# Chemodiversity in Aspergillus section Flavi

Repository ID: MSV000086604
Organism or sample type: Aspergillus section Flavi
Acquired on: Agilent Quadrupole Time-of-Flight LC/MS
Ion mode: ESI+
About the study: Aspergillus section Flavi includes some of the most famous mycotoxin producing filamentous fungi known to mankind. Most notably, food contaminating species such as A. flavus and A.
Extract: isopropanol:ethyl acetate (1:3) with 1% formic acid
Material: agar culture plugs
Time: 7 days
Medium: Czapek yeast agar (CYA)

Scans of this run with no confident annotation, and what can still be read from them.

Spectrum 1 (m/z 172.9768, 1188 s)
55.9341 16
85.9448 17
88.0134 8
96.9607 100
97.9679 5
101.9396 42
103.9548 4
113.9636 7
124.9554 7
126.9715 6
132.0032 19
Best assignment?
Reads as inorganic or metal-containing ion. (p = 0.80)

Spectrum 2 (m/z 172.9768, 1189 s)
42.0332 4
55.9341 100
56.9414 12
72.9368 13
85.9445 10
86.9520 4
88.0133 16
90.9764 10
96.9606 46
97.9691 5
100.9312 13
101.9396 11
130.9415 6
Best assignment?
Reads as inorganic or metal-containing ion. (p = 0.80)

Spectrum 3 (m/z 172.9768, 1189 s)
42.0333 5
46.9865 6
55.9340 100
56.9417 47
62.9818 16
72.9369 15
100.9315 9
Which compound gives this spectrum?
Reads as inorganic or metal-containing ion. (p = 0.80)

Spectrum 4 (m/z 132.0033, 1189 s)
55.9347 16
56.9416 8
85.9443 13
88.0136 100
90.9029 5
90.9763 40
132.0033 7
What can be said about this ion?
Reads as inorganic or metal-containing ion. This scan alone may not settle the call. (p = 0.78)

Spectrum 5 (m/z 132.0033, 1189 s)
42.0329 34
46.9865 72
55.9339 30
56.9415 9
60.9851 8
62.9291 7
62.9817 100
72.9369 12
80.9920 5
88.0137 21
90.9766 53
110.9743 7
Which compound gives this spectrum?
Reads as inorganic or metal-containing ion. (p = 0.80)

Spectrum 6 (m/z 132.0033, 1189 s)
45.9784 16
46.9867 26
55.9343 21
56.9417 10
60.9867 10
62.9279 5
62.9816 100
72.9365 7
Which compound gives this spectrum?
Reads as inorganic or metal-containing ion. (p = 0.80)

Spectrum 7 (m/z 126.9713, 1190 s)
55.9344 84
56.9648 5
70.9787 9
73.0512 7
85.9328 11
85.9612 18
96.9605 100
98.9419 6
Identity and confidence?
Reads as inorganic or metal-containing ion. (p = 0.80)

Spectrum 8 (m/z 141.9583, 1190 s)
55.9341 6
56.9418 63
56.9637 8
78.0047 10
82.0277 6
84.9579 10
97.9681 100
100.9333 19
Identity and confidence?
Reads as inorganic or metal-containing ion. (p = 0.80)
